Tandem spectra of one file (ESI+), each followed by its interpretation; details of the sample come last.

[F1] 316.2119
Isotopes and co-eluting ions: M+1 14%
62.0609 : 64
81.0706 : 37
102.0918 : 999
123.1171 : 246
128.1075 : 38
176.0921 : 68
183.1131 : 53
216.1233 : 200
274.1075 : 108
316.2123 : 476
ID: [M+H]+ of C16H29NO5; best candidate, uncertain: COC(=O)CCC(=O)OCCN1C(C)(C)CC(O)CC1(C)C. Likely class: Fatty Acyls. Confidence 0.59. Observed at 0.8 min. Energy setting: 27.5.
Fragment ions: 316.2123 C16H30NO5+ (precursor) | 216.1233 C10H18NO4+ | 176.0921 C7H14NO4+ | 123.1171 C9H15+ | 102.0918 C5H12NO+ | 62.0609 C2H8NO+
Possible structures for C16H29NO5 [M+H]+ (probability): 0.59 COC(=O)CCC(=O)OCCN1C(C)(C)CC(O)CC1(C)C | 0.07 C=C(CC(=O)OC)OOCCN1C(C)(C)CC(O)CC1(C)C | 0.05 COC(=O)CCC(=O)OCCN1C(C)(C)CCC(O)C1(C)C | 0.29 something else

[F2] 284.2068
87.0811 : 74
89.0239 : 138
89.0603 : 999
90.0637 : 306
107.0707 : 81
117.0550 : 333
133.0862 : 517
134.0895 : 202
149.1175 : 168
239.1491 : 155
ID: Likely formula C12H26O6 ([M+NH4]+, ion C12H30NO6+). Confidence 0.79. The spectrum may be mixed. Observed at 0.8 min. Energy setting: 27.5.
Fragment ions: 239.1491 C10H23O6+ (C2H7N lost) | 149.1175 C7H17O3+ | 133.0862 C6H13O3+ | 117.0550 C5H9O3+ | 107.0707 C4H11O3+ | 89.0603 C4H9O2+ | 89.0239 C3H5O3+ | 87.0811 C5H11O+

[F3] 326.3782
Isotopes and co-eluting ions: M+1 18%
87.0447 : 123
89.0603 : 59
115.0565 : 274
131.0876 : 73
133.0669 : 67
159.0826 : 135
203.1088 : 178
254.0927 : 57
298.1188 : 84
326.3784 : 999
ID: Tentative composition C22H48N+. A better scan would help confirm this. Observed at 0.8 min. Energy setting: 27.5.

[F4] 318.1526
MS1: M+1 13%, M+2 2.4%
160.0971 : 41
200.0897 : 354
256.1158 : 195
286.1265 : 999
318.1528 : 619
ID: Mass differences fit CH4O to 286.1265. Ranked ion formulas (unconfirmed): C12H25NNaO7+ (score 0.61, explains 95%). The first would be C12H25NO7 as [M+Na]+. If C12H25NNaO7+: fragments: 286.1265 C11H21NNaO6+, 256.1158 C10H19NNaO5+, 200.0897 C7H15NNaO4+, 160.0971 C7H14NO3+. Observed at 0.8 min. Energy setting: 27.5.

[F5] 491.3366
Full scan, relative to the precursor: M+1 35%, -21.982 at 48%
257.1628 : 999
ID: Tentative composition C28H44N4NaO2+. Confidence 0.83. Observed at 0.8 min. Energy setting: 27.5.
Fragment ions: 257.1628 C14H22N2NaO+

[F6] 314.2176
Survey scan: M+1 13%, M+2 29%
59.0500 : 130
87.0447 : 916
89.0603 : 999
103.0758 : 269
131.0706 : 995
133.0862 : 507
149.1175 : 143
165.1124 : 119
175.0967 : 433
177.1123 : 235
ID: Likely formula C13H28O7 ([M+NH4]+, ion C13H32NO7+). Likely class: Organooxygen compounds. Confidence 0.74. Observed at 0.8 min. Energy setting: 27.5.
Fragment ions: 165.1124 C7H17O4+ | 149.1175 C7H17O3+ | 133.0862 C6H13O3+ | 131.0706 C6H11O3+ | 103.0758 C5H11O2+ | 89.0603 C4H9O2+ | 87.0447 C4H7O2+ | 59.0500 C3H7O+

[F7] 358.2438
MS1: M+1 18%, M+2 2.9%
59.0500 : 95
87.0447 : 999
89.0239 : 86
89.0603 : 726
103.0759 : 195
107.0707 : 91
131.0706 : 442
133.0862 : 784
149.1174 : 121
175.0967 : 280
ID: Tentative composition C15H36NO8+. Confidence 0.65. Observed at 0.8 min. Energy setting: 27.5.
Fragment ions: 175.0967 C8H15O4+ | 149.1174 C7H17O3+ | 133.0862 C6H13O3+ | 131.0706 C6H11O3+ | 107.0707 C4H11O3+ | 103.0759 C5H11O2+ | 89.0603 C4H9O2+ | 89.0239 C3H5O3+ | 87.0447 C4H7O2+ | 59.0500 C3H7O+
Possible structures for C15H32O8 [M+NH4]+ (probability): 0.14 COCCOCCOCCOCCOCCOCCOCCO | 0.11 OCCCOCCOCCOCCOCCOCCOCCO | 0.75 something else

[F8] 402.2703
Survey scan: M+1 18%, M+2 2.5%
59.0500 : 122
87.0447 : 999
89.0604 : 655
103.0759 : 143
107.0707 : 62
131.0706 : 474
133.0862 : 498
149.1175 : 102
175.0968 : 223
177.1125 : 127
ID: Likely formula C17H36O9 ([M+NH4]+, ion C17H40NO9+). Likely class: Organooxygen compounds. Confidence 0.86. Observed at 0.8 min. Energy setting: 27.5.
Fragment ions: 177.1125 C8H17O4+ | 175.0968 C8H15O4+ | 149.1175 C7H17O3+ | 133.0862 C6H13O3+ | 131.0706 C6H11O3+ | 107.0707 C4H11O3+ | 103.0759 C5H11O2+ | 89.0604 C4H9O2+ | 87.0447 C4H7O2+ | 59.0500 C3H7O+
Possible structures for C17H36O9 [M+NH4]+ (probability): 0.28 COCCOCCOCCOCCOCCOCCOCCOCCO | 0.72 something else

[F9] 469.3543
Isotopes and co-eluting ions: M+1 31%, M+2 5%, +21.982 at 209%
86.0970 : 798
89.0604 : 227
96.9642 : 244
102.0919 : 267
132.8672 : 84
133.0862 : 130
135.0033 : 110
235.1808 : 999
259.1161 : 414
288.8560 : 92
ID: The ion is C28H45N4O2+. A better scan would help confirm this. Confidence 0.91. Observed at 0.8 min. Energy setting: 27.5.
Fragment ions: 235.1808 C14H23N2O+ | 102.0919 C5H12NO+ | 86.0970 C5H12N+

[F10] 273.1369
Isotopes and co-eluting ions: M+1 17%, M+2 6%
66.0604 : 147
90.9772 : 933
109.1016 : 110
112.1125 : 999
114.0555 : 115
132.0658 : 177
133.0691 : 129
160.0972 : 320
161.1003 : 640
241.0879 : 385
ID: By mass alone: 114.0555 C5H8NO2+, 112.1125 C7H14N+, 109.1016 C8H13+. Observed at 0.8 min. Energy setting: 27.5.

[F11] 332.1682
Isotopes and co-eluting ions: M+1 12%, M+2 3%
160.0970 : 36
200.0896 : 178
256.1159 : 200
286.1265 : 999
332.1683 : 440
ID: Mass differences fit C2H6O to 286.1265. Ranked ion formulas (unconfirmed): C13H27NNaO7+ (score 0.47, explains 100%); C19H26NO2S+ (score 0.30, explains 63%). Observed at 0.8 min. Energy setting: 27.5.

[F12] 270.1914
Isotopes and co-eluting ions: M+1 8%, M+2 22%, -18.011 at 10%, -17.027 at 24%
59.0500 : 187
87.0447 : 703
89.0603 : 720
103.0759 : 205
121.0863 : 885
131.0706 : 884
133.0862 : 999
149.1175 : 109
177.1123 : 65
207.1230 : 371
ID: Likely formula C11H24O6 ([M+NH4]+, ion C11H28NO6+). Confidence 0.89. Observed at 0.8 min. Energy setting: 27.5.
Fragment ions: 207.1230 C9H19O5+ (C2H9NO lost) | 177.1123 C8H17O4+ (C3H11NO2 lost) | 149.1175 C7H17O3+ | 133.0862 C6H13O3+ | 131.0706 C6H11O3+ | 103.0759 C5H11O2+ | 89.0603 C4H9O2+ | 87.0447 C4H7O2+ | 59.0500 C3H7O+

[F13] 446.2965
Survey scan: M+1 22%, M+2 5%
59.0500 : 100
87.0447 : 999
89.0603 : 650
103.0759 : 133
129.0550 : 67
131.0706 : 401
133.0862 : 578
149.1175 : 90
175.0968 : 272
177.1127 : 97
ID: Tentative composition C19H44NO10+. Confidence 0.69. Observed at 0.8 min. Energy setting: 27.5.
Fragment ions: 177.1127 C8H17O4+ | 175.0968 C8H15O4+ | 149.1175 C7H17O3+ | 133.0862 C6H13O3+ | 131.0706 C6H11O3+ | 129.0550 C6H9O3+ | 103.0759 C5H11O2+ | 89.0603 C4H9O2+ | 87.0447 C4H7O2+ | 59.0500 C3H7O+
Possible structures for C19H40O10 [M+NH4]+ (probability): 0.18 nonaethylene glycol monomethyl ether, COCCOCCOCCOCCOCCOCCOCCOCCOCCO | 0.03 OCCOCCOCCOCCCOCCOCCOCCOCCOCCO (in silico) | 0.79 something else

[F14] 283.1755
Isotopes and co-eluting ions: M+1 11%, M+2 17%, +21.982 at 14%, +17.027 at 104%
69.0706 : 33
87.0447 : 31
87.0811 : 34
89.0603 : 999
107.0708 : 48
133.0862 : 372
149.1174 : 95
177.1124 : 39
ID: Likely Hexaethylene glycol, OCCOCCOCCOCCOCCOCCO (C12H26O7, [M+H]+). Confidence 0.82. Observed at 0.9 min. Energy setting: 27.5.
Fragment ions: 149.1174 C7H17O3+ | 133.0862 C6H13O3+ | 107.0708 C4H11O3+ | 89.0603 C4H9O2+
Possible structures for C12H26O7 [M+H]+ (probability): 0.82 Hexaethylene glycol, OCCOCCOCCOCCOCCOCCO | 0.18 something else

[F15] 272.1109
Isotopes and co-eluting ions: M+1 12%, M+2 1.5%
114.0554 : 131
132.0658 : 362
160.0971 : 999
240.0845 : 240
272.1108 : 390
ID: Mass differences fit CH4O to 240.0845. Ranked ion formulas (unconfirmed): C10H19NNaO6+ (score 0.60, explains 95%). The first would be C10H19NO6 as [M+Na]+. If C10H19NNaO6+: fragments: 240.0845 C9H15NNaO5+, 160.0971 C7H14NO3+, 132.0658 C5H10NO3+, 114.0554 C5H8NO2+. Observed at 0.9 min. Energy setting: 27.5.

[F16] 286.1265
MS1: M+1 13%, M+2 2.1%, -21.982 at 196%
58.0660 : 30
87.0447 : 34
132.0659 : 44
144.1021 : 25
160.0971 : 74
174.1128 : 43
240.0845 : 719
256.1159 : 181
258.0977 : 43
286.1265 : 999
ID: Tentative composition C11H21NNaO6+. Another ion of the same compound would help confirm this. Confidence 0.85. Observed at 0.9 min. Energy setting: 27.5.
Fragment ions: 286.1265 C11H21NNaO6+ (precursor) | 256.1159 C10H19NNaO5+ (CH2O lost) | 240.0845 C9H15NNaO5+ (C2H6O lost) | 174.1128 C8H16NO3+ | 160.0971 C7H14NO3+ | 132.0659 C5H10NO3+ | 87.0447 C4H7O2+ | 58.0660 C3H8N+

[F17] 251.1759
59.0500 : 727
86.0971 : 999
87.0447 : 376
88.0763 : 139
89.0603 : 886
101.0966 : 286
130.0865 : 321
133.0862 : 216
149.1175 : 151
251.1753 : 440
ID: [M+H]+ of C14H22N2O2; best candidate, uncertain: Lidocaine-N-Oxide, CC[N+]([O-])(CC)CC(=O)Nc1c(C)cccc1C. A better scan would help confirm this. Confidence 0.51. The spectrum may be mixed. Observed at 0.9 min. Energy setting: 27.5.
Fragment ions: 251.1753 C14H23N2O2+ (precursor) | 130.0865 C6H12NO2+ | 101.0966 C6H13O+ | 88.0763 C4H10NO+ | 87.0447 C4H7O2+ | 86.0971 C5H12N+ | 59.0500 C3H7O+
Possible structures for C14H22N2O2 [M+H]+ (probability): 0.51 Lidocaine-N-Oxide, CC[N+]([O-])(CC)CC(=O)Nc1c(C)cccc1C | 0.04 3-Hydroxylidocaine, CCN(CC)CC(=O)Nc1c(C)ccc(O)c1C | 0.45 something else

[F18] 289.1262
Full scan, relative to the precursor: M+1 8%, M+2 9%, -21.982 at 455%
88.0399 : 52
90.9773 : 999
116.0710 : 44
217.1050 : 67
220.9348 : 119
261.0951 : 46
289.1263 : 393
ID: The ion is C11H22NaO7+. Another ion of the same compound would help confirm this. Much of the strong signal is not assigned to this ion. Observed at 0.9 min. Energy setting: 27.5.

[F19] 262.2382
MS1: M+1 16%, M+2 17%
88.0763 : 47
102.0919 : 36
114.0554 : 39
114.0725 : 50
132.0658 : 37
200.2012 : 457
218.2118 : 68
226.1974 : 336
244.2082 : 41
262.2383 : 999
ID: Tentative composition C14H32NO3+. A better scan would help confirm this. Confidence 0.76. Observed at 0.9 min. Energy setting: 27.5.
Fragment ions: 262.2383 C14H32NO3+ (precursor) | 218.2118 C12H28NO2+ (C2H4O lost) | 200.2012 C12H26NO+ (C2H6O2 lost) | 102.0919 C5H12NO+ | 88.0763 C4H10NO+
Possible structures for C14H31NO3 [M+H]+ (probability): 0.34 N,N-bis(2-hydroxyethyl)decan-1-amine oxide, CCCCCCCCCC[N+]([O-])(CCO)CCO | 0.66 something else

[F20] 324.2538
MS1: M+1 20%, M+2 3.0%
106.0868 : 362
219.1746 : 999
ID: [M+H]+ of C19H33NO3; best candidate, uncertain: 4-[[bis(2-hydroxyethyl)amino]methyl]-2,6-ditert-butylphenol, CC(C)(C)c1cc(CN(CCO)CCO)cc(C(C)(C)C)c1O. Confidence 0.62. Observed at 0.9 min. Energy setting: 27.5.
Fragment ions: 219.1746 C15H23O+ | 106.0868 C4H12NO2+
Possible structures for C19H33NO3 [M+H]+ (probability): 0.62 4-[[bis(2-hydroxyethyl)amino]methyl]-2,6-ditert-butylphenol, CC(C)(C)c1cc(CN(CCO)CCO)cc(C(C)(C)C)c1O | 0.04 2-[[bis(2-hydroxyethyl)amino]methyl]-4,6-ditert-butylphenol, CC(C)(C)c1cc(CN(CCO)CCO)c(O)c(C(C)(C)C)c1 | 0.04 CC(C)(C)CC(C)(C)c1ccc(O)c(CN(CCO)CCO)c1 | 0.30 something else

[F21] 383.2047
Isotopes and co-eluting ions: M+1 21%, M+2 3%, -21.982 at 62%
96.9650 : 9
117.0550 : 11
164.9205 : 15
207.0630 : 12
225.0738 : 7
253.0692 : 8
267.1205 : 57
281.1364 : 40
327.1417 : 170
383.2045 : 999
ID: Likely Tributyl citrate, CCCCOC(=O)CC(O)(CC(=O)OCCCC)C(=O)OCCCC (C18H32O7, [M+Na]+). Likely class: Carboxylic acids and derivatives. Confidence 0.88. Observed at 0.9 min. Energy setting: 27.5.
Fragment ions: 383.2045 C18H32NaO7+ (precursor) | 327.1417 C14H24NaO7+ (C4H8 lost) | 281.1364 C13H22NaO5+ | 267.1205 C12H20NaO5+ | 253.0692 C10H14NaO6+ | 225.0738 C9H14NaO5+ | 207.0630 C9H12NaO4+ | 117.0550 C5H9O3+
Possible structures for C18H32O7 [M+Na]+ (probability): 0.88 Tributyl citrate, CCCCOC(=O)CC(O)(CC(=O)OCCCC)C(=O)OCCCC | 0.06 tris(2-methylpropyl) 2-hydroxypropane-1,2,3-tricarboxylate, CC(C)COC(=O)CC(O)(CC(=O)OCC(C)C)C(=O)OCC(C)C | 0.06 something else

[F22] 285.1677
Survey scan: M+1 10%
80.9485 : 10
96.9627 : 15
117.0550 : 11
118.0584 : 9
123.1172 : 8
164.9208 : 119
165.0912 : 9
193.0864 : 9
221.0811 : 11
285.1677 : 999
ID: Tentative composition C13H26NaO5+. Observed at 0.9 min. Energy setting: 27.5.

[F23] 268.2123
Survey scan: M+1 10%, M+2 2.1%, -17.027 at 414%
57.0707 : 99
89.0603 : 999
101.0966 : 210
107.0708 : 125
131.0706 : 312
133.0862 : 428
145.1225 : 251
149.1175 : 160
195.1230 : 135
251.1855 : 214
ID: Likely Tetraethyleneglycol monobutyl ether, CCCCOCCOCCOCCOCCO (C12H26O5, [M+NH4]+). Likely class: Organooxygen compounds. Confidence 0.87. Observed at 0.9 min. Energy setting: 27.5.
Fragment ions: 251.1855 C12H27O5+ (NH3 lost) | 195.1230 C8H19O5+ (C4H11N lost) | 149.1175 C7H17O3+ | 145.1225 C8H17O2+ | 133.0862 C6H13O3+ | 131.0706 C6H11O3+ | 107.0708 C4H11O3+ | 101.0966 C6H13O+ | 89.0603 C4H9O2+ | 57.0707 C4H9+
Possible structures for C12H26O5 [M+NH4]+ (probability): 0.87 Tetraethyleneglycol monobutyl ether, CCCCOCCOCCOCCOCCO | 0.13 something else

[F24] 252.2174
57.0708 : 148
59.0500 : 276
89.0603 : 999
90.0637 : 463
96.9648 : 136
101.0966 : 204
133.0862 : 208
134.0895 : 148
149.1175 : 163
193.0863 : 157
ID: Likely formula C12H26O4 ([M+NH4]+, ion C12H30NO4+). Likely class: Organooxygen compounds. Confidence 0.76. The spectrum may be mixed. Observed at 0.9 min. Energy setting: 27.5.
Fragment ions: 149.1175 C7H17O3+ | 133.0862 C6H13O3+ | 101.0966 C6H13O+ | 89.0603 C4H9O2+ | 59.0500 C3H7O+ | 57.0708 C4H9+

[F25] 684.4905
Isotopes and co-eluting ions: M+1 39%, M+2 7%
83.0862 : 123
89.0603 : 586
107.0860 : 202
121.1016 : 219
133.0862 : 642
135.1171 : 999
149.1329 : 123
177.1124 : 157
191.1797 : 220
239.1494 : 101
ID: Likely formula C34H66O12 ([M+NH4]+, ion C34H70NO12+). Confidence 0.70. Observed at 0.9 min. Energy setting: 27.5.
Fragment ions: 239.1494 C10H23O6+ | 191.1797 C14H23+ | 177.1124 C8H17O4+ | 149.1329 C11H17+ | 133.0862 C6H13O3+ | 107.0860 C8H11+ | 89.0603 C4H9O2+ | 83.0862 C6H11+
Possible structures for C34H66O12 [M+NH4]+ (probability): 0.35 CC(C)CC(C)(C#CC(C)(CC(C)C)OCCOCCOCCOCCOCCO)OCCOCCOCCOCCOCCO | 0.65 something else

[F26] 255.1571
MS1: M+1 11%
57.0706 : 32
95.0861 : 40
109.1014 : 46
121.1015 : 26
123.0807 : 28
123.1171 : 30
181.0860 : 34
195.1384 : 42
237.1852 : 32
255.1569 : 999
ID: By mass alone: 57.0706 C4H9+. Observed at 0.9 min. Energy setting: 27.5.

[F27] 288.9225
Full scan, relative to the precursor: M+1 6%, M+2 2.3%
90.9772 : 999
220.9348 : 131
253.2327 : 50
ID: Likely inorganic or metal-containing ion. A better scan would help confirm this. Confidence 0.78. Observed at 0.9 min. Energy setting: 27.5.

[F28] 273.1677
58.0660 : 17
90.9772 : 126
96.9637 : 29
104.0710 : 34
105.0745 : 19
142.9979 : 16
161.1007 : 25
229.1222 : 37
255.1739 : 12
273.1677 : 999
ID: The ion is C12H26NaO5+. Another ion of the same compound would help confirm this. The spectrum may be mixed. Observed at 0.9 min. Energy setting: 27.5.

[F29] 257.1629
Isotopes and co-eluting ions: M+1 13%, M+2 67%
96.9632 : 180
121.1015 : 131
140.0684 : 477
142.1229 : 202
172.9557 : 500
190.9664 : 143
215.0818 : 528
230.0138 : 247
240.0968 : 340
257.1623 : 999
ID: By mass alone: 142.1229 C8H16NO+. Observed at 0.9 min. Energy setting: 27.5.

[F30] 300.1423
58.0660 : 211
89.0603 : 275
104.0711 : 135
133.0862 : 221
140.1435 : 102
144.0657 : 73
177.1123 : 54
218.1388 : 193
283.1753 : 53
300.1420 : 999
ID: By mass alone: 144.0657 C6H10NO3+, 140.1435 C9H18N+, 133.0862 C6H13O3+, 104.0711 C4H10NO2+, 89.0603 C4H9O2+. The spectrum may be mixed. Observed at 1.0 min. Energy setting: 27.5.

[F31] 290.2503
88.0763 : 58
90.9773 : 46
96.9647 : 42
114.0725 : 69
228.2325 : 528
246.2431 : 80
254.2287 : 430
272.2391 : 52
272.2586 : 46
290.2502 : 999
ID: Likely formula C16H33NO3 ([M+H]+, ion C16H34NO3+). The selected precursor is its M+2 isotope peak. Confidence 0.74. The spectrum may be mixed. Observed at 1.0 min. Energy setting: 27.5.

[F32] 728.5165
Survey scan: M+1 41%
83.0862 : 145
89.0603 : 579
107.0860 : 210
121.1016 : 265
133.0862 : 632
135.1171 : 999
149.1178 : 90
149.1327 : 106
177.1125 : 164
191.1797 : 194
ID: Tentative composition C36H74NO13+. This spectrum alone may not be enough to confirm it. Confidence 0.81. Observed at 1.0 min. Energy setting: 27.5.
Fragment ions: 191.1797 C14H23+ | 177.1125 C8H17O4+ | 149.1327 C11H17+ | 149.1178 C7H17O3+ | 133.0862 C6H13O3+ | 107.0860 C8H11+ | 89.0603 C4H9O2+ | 83.0862 C6H11+
Possible structures for C36H70O13 [M+NH4]+ (probability): 0.12 CCCCCCCCCC(=O)OCCOCCOCCOCCOCCOCCOCCOCCOCCOCCOC(=O)CCCCC | 0.08 CCCCC(CC)C(=O)OCCOCCOCCOCCOCCOCCOCCOCCOCCOCCOC(=O)C(CC)CCCC | 0.04 CCCCCCCC(=O)OCCOCCOCCOCCOCCOCCOCCOCCOCCOCCOC(=O)C(CC)CCCC | 0.76 something else

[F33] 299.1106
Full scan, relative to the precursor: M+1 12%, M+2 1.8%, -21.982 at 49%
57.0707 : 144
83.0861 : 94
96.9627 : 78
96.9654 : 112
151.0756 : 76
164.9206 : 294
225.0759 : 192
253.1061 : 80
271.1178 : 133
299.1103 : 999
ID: Tentative composition C12H20NaO7+. Confidence 0.66. Observed at 1.0 min. Energy setting: 27.5.
Fragment ions: 299.1103 C12H20NaO7+ (precursor) | 253.1061 C11H18NaO5+ (CH2O2 lost) | 225.0759 C11H13O5+ (CH7NaO2 lost) | 151.0756 C9H11O2+ | 83.0861 C6H11+ | 57.0707 C4H9+

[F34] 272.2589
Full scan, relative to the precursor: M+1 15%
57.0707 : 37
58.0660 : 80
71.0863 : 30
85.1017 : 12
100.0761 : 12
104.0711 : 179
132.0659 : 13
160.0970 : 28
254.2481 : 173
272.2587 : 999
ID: Tentatively 2-(Dodecyldimethylammonio)acetate, CCCCCCCCCCCC[N+](C)(C)CC(=O)[O-] or a related isomer (C16H33NO2, [M+H]+). Confidence 0.70. Observed at 1.0 min. Energy setting: 27.5.
Fragment ions: 272.2587 C16H34NO2+ (precursor) | 254.2481 C16H32NO+ (H2O lost) | 104.0711 C4H10NO2+ | 100.0761 C5H10NO+ | 85.1017 C6H13+ | 71.0863 C5H11+ | 58.0660 C3H8N+ | 57.0707 C4H9+
Possible structures for C16H33NO2 [M+H]+ (probability): 0.70 2-(Dodecyldimethylammonio)acetate, CCCCCCCCCCCC[N+](C)(C)CC(=O)[O-] | 0.30 something else

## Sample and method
Organism: Homo sapiens
Mass spectrometer: Thermo Q Exactive Orbitrap
Clinical group: healthy
Extract: hexane phase (neutral lipids)
Material: adipose tissue
Sample: extraction phase: HEX; sample source: Abdominal WAT; chromatography: Reversed phase; Thermo Accucore C18 (150 x 2.1mm,2.6um)
Project: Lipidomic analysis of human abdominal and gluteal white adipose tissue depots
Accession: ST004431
